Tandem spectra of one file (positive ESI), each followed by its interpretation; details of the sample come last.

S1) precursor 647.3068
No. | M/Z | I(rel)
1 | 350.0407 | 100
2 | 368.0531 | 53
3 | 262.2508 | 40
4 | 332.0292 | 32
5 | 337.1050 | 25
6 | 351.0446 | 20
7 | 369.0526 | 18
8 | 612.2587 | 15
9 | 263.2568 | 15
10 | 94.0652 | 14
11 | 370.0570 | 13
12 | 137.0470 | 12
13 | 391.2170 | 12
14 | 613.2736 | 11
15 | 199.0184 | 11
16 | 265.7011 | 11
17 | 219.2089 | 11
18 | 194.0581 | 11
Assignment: Low-mass fragments fit 94.0652 C6H8N+. RT = 310 s

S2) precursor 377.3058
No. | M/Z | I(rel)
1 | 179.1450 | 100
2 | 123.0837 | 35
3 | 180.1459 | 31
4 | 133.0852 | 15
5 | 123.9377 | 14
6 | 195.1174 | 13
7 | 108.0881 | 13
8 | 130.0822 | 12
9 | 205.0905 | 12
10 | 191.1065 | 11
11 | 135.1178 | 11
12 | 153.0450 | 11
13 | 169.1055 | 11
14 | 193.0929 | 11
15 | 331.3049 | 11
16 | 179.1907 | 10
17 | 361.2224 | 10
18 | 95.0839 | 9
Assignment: Ion formula probably C24H41O3+. Some main peaks are unassigned, so the spectrum may be mixed. RT = 340 s

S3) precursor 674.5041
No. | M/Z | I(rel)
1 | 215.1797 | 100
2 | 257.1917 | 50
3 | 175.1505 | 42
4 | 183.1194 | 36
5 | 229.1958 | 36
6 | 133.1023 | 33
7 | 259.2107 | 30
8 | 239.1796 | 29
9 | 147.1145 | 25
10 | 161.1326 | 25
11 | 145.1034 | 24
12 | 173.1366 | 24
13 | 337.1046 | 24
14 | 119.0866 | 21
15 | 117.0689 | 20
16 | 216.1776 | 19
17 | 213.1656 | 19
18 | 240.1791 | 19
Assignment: Low-mass fragments fit 161.1326 C12H17+, 133.1023 C10H13+, 119.0866 C9H11+. RT = 324 s

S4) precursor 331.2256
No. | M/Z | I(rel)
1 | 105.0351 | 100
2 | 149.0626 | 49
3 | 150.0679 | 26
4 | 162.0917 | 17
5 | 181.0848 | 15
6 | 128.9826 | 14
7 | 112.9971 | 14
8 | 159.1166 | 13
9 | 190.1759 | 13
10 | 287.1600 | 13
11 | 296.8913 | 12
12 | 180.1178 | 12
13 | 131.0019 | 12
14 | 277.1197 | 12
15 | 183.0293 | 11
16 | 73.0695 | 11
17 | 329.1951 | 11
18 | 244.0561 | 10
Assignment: Ion formula probably C21H31O3+. Some main peaks are unassigned, so the spectrum may be mixed. RT = 308 s

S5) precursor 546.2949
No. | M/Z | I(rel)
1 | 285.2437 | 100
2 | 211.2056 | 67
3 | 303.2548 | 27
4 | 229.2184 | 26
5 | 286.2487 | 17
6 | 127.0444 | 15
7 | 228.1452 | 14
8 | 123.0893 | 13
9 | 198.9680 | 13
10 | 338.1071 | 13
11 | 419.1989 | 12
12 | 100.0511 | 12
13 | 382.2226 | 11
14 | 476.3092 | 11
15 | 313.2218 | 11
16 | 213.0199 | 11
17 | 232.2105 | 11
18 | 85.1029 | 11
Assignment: Tentatively the lipid SQMG 14:0 (C23H44O11S, [M+NH4]+). RT = 358 s.
Assigned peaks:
- 303.2548: C17H35O4+
- 285.2437: C17H33O3+
- 232.2105: C13H30NS+
- 211.2056: C14H27O+

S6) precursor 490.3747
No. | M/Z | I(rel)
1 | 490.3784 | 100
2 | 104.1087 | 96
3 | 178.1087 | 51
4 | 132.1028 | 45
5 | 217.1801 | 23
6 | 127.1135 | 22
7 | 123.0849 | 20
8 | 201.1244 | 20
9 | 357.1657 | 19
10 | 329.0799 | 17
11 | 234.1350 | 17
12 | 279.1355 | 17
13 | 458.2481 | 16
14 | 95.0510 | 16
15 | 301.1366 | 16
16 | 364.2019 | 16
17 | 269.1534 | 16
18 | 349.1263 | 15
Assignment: Ion formula probably C26H52NO7+. Some main peaks are unassigned, so the spectrum may be mixed. RT = 373 s

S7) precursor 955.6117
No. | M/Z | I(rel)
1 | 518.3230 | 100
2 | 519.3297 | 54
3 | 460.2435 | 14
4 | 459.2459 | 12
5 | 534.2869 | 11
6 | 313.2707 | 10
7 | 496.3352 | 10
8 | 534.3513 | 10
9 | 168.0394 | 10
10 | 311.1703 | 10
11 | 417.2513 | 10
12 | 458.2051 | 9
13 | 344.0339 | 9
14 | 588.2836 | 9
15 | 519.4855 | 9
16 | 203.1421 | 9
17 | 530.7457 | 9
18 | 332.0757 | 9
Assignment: Low-mass fragments fit 168.0394 C6H6N3O3+. RT = 386 s

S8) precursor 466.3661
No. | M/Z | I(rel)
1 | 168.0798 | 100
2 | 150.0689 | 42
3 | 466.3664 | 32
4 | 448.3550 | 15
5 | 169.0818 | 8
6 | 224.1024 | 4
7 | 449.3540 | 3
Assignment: Ion formula probably C24H53NO5P+. RT = 403 s

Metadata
Sample origin: Porites
MS platform: maXis
Study design: Coral (Porites) samples were collected to allow 3D visualization of the coral metabolome.
Material: coral tissue
Data set: 3D Coral Metabolomics
Tags: coral
Repository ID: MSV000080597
